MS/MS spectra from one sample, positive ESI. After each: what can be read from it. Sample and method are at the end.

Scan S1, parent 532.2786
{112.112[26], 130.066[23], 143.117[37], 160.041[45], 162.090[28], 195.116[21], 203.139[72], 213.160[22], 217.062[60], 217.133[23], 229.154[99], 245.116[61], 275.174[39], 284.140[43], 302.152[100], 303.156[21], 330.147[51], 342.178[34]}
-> Low-mass fragments fit 112.112 C7H14N+. Formula: undetermined. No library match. Retention time: 354 s.

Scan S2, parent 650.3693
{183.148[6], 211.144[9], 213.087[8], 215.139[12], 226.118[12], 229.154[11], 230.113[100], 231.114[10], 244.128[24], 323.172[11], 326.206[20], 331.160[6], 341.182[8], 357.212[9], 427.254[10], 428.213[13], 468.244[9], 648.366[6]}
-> Formula: undetermined. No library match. Retention time: 272 s.

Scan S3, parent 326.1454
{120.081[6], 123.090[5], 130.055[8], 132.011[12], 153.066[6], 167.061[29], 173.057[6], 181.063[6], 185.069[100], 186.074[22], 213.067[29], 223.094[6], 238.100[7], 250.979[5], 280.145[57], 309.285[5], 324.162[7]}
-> Low-mass fragments fit 123.090 C7H11N2+, 120.081 C8H10N+. Formula: undetermined. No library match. Retention time: 532 s.

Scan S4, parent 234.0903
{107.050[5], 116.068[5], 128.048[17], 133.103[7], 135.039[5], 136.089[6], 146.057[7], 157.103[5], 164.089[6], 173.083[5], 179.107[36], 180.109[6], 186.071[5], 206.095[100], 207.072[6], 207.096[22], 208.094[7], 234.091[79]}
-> Best ion formula, uncertain: C16H12NO+. The call may need more than this one scan. Confidence 0.75. Retention time: 506 s.
Peaks: 234.091 C16H12NO+ precursor; 206.095 C15H12N+ (CO lost); 107.050 C7H7O+

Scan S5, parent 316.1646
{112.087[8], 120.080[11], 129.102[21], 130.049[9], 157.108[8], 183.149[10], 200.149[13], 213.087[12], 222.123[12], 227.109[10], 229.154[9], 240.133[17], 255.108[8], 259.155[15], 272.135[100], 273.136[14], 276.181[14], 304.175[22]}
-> Low-mass fragments fit 130.049 C5H8NO3+, 129.102 C6H13N2O+, 120.080 C8H10N+. Formula: undetermined. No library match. Retention time: 240 s.

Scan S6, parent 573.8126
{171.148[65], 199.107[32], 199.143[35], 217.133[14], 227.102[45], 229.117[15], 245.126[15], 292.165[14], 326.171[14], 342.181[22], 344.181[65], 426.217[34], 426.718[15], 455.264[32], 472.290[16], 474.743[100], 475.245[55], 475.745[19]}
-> Formula: undetermined. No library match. Retention time: 303 s.

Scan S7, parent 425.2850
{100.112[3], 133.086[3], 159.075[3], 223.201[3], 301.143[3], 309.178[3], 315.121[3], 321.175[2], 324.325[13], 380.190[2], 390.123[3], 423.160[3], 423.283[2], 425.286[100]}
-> Low-mass fragments fit 133.086 C6H13O3+, 100.112 C6H14N+. Possible markers: 133.086 (polyethylene glycol unit). Formula: undetermined. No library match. Retention time: 574 s.

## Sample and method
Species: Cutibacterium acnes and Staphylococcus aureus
Acquired on: maXis
Material: culture supernatant XAD16 extract
Method: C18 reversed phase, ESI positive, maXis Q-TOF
Treatment: coculture
Setting: anaerobic culture
Strain: KPA171202 and JE2
Medium: BHI liquid medium
Title: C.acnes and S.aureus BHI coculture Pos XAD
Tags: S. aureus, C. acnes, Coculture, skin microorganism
